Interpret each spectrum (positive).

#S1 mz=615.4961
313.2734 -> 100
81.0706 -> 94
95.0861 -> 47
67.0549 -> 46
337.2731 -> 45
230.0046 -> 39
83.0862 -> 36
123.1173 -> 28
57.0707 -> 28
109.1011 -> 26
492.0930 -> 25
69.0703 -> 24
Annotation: Low-mass fragments fit 123.1173 C9H15+, 109.1011 C8H13+, 95.0861 C7H11+, 83.0862 C6H11+, 81.0706 C6H9+, 69.0703 C5H9+, 67.0549 C5H7+, 57.0707 C4H9+. RT = 651 s

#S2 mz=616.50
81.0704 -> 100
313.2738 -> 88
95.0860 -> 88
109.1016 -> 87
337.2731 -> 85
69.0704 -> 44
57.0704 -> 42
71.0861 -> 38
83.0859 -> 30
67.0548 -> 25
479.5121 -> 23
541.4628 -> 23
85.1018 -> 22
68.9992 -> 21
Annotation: Low-mass fragments fit 109.1016 C8H13+, 95.0860 C7H11+, 85.1018 C6H13+, 83.0859 C6H11+, 81.0704 C6H9+, 71.0861 C5H11+, 69.0704 C5H9+, 67.0548 C5H7+, 57.0704 C4H9+. RT = 651 s

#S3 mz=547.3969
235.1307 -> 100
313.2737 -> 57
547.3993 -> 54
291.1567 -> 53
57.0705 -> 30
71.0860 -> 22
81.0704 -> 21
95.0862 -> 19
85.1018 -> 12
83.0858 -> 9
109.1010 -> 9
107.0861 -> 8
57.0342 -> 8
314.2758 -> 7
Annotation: Low-mass fragments fit 109.1010 C8H13+, 107.0861 C8H11+, 95.0862 C7H11+, 85.1018 C6H13+, 83.0858 C6H11+, 81.0704 C6H9+, 71.0860 C5H11+, 57.0705 C4H9+, 57.0342 C3H5O+. RT = 652 s

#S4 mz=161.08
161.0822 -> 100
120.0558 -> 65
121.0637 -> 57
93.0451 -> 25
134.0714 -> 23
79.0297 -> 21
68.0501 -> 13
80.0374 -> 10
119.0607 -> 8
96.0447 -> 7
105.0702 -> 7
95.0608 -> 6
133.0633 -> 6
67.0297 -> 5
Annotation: Low-mass fragments fit 96.0447 C5H6NO+, 95.0608 C5H7N2+, 93.0451 C5H5N2+, 79.0297 C4H3N2+, 68.0501 C4H6N+, 67.0297 C3H3N2+. RT = 652 s

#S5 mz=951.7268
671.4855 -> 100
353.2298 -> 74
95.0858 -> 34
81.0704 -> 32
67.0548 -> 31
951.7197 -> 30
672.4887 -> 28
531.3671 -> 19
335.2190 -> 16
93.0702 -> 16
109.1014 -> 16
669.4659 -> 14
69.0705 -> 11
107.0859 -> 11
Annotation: Low-mass fragments fit 109.1014 C8H13+, 107.0859 C8H11+, 95.0858 C7H11+, 93.0702 C7H9+, 81.0704 C6H9+, 69.0705 C5H9+, 67.0548 C5H7+. RT = 652 s

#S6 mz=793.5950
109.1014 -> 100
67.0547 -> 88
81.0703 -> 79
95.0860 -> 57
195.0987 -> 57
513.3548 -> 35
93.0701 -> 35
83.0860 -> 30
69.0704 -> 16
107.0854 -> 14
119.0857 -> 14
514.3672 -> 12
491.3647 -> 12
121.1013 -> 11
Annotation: Low-mass fragments fit 119.0857 C9H11+, 109.1014 C8H13+, 107.0854 C8H11+, 95.0860 C7H11+, 93.0701 C7H9+, 83.0860 C6H11+, 81.0703 C6H9+, 69.0704 C5H9+, 67.0547 C5H7+. RT = 652 s

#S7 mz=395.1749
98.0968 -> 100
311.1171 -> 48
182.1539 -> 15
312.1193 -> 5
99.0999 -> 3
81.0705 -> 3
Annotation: Low-mass fragments fit 98.0968 C6H12N+. RT = 652 s

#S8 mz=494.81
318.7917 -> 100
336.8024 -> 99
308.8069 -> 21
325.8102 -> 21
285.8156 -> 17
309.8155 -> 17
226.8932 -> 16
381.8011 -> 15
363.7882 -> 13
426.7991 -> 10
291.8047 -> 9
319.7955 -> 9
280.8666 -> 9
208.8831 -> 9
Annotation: Reads as inorganic or metal-containing ion. (p = 0.80). RT = 653 s

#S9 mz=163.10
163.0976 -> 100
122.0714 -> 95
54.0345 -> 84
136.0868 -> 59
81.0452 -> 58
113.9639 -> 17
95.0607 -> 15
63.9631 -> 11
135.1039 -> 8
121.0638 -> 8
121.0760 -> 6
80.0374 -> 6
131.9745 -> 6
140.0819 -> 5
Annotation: Low-mass fragments fit 95.0607 C5H7N2+, 81.0452 C4H5N2+, 54.0345 C3H4N+. RT = 653 s

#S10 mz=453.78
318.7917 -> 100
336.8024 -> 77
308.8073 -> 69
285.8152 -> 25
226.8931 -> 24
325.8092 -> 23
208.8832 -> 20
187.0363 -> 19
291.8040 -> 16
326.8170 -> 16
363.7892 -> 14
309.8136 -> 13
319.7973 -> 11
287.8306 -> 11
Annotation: Reads as inorganic or metal-containing ion. (p = 0.80). RT = 653 s

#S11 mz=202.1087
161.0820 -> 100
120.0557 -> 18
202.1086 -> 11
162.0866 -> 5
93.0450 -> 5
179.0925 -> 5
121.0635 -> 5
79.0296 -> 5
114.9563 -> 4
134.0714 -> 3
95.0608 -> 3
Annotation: Low-mass fragments fit 120.0557 C6H6N3+, 93.0450 C5H5N2+. RT = 654 s

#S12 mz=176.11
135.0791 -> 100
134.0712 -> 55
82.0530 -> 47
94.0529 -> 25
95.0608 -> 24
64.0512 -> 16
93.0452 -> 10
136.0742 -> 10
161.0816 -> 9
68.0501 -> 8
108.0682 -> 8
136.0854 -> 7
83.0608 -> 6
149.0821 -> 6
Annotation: Not annotated. RT = 654 s

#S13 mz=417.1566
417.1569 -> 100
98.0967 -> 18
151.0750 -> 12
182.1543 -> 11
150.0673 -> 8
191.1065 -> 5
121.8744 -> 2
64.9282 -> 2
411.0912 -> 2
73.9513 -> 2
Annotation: Low-mass fragments fit 98.0967 C6H12N+. RT = 654 s

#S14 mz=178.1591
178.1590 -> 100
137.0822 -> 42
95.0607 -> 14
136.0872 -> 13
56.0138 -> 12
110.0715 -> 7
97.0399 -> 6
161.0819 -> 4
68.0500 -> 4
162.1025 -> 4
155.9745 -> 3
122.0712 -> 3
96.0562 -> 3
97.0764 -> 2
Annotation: Low-mass fragments fit 68.0500 C4H6N+. RT = 655 s

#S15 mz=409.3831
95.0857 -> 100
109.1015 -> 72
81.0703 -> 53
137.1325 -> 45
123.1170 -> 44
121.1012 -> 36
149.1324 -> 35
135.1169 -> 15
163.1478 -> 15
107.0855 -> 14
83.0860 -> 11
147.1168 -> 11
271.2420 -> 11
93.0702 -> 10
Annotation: Low-mass fragments fit 163.1478 C12H19+, 149.1324 C11H17+, 147.1168 C11H15+, 137.1325 C10H17+, 135.1169 C10H15+, 123.1170 C9H15+, 109.1015 C8H13+, 107.0855 C8H11+, 95.0857 C7H11+, 93.0702 C7H9+, 83.0860 C6H11+, 81.0703 C6H9+. RT = 655 s

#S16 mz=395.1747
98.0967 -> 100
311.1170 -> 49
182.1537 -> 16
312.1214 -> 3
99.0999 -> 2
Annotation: Low-mass fragments fit 98.0967 C6H12N+. RT = 656 s

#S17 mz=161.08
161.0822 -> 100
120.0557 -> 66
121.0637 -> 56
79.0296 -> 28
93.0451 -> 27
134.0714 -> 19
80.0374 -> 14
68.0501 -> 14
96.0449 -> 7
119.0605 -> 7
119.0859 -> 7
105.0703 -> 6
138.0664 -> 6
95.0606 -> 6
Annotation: Low-mass fragments fit 96.0449 C5H6NO+, 95.0606 C5H7N2+, 93.0451 C5H5N2+, 79.0296 C4H3N2+, 68.0501 C4H6N+. RT = 656 s

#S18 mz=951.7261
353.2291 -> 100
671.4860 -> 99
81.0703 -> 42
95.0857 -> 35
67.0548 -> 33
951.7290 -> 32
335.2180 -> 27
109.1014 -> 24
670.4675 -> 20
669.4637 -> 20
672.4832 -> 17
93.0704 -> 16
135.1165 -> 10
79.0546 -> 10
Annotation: Low-mass fragments fit 135.1165 C10H15+, 109.1014 C8H13+, 95.0857 C7H11+, 93.0704 C7H9+, 81.0703 C6H9+, 79.0546 C6H7+, 67.0548 C5H7+. RT = 656 s

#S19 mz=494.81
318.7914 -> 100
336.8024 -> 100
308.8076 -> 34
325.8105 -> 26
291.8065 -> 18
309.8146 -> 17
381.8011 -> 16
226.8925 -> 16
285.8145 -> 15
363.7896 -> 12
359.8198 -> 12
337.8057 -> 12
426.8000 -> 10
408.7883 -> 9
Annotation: Reads as inorganic or metal-containing ion. (p = 0.80). RT = 656 s

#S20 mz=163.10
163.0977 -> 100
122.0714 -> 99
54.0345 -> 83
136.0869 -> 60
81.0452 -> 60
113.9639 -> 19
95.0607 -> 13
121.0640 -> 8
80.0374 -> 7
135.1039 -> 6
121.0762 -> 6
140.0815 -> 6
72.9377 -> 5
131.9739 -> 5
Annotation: Low-mass fragments fit 95.0607 C5H7N2+, 81.0452 C4H5N2+, 54.0345 C3H4N+. RT = 656 s

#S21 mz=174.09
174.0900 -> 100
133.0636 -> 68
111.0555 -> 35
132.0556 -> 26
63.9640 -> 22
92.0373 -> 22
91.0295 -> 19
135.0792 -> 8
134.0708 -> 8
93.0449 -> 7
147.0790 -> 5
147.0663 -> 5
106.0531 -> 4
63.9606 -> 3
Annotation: Low-mass fragments fit 132.0556 C7H6N3+. RT = 656 s

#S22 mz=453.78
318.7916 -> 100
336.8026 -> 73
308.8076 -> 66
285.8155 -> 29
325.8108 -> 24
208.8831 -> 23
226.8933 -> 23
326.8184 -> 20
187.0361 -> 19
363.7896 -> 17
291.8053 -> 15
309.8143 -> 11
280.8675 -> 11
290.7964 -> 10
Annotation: Reads as inorganic or metal-containing ion. (p = 0.80). RT = 656 s

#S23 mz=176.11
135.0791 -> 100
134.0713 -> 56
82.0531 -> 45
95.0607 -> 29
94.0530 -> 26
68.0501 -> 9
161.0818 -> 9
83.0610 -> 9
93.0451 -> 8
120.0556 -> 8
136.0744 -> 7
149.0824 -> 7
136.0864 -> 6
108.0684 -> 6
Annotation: Unassigned. RT = 657 s

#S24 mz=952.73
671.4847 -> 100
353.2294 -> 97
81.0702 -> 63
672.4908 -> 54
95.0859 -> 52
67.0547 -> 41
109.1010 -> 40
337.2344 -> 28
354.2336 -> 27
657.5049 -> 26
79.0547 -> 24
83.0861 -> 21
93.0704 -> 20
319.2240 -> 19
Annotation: Ion formula probably C57H100NaO9+. RT = 659 s

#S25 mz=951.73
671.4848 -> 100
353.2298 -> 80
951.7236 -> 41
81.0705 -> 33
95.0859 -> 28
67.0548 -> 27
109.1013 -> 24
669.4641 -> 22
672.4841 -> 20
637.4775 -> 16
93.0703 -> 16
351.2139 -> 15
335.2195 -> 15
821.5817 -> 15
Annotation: Low-mass fragments fit 109.1013 C8H13+, 95.0859 C7H11+, 93.0703 C7H9+, 81.0705 C6H9+, 67.0548 C5H7+. RT = 659 s

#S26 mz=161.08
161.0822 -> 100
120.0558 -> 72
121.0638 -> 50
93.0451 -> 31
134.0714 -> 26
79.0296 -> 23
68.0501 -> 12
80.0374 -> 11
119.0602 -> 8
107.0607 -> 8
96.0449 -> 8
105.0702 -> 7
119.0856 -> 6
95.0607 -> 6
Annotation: Low-mass fragments fit 119.0602 C7H7N2+, 107.0607 C6H7N2+, 96.0449 C5H6NO+, 95.0607 C5H7N2+, 93.0451 C5H5N2+, 79.0296 C4H3N2+, 68.0501 C4H6N+. RT = 659 s

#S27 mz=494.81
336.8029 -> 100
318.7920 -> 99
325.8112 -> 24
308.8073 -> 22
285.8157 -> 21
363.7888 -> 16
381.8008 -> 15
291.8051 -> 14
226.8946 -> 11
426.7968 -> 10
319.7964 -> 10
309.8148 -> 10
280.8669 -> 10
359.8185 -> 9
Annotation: Reads as inorganic or metal-containing ion. (p = 0.80). RT = 660 s

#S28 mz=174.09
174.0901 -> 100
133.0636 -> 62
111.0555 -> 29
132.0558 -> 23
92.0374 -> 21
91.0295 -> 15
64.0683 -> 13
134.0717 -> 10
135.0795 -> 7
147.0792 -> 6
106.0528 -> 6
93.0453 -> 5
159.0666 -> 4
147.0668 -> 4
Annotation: Low-mass fragments fit 159.0666 C8H7N4+, 147.0668 C7H7N4+, 134.0717 C7H8N3+, 132.0558 C7H6N3+. RT = 660 s

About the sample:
Species: Euphorbiaceae
Instrument: Q-Exactive Plus
Preparation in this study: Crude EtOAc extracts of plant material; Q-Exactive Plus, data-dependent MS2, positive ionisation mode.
Material: plant crude extract
Method: Q-Exactive Plus, ddMS2, positive mode
Extract: ethyl acetate
Setting: New Caledonia
Title: New Caledonian Euphorbiaceae part1
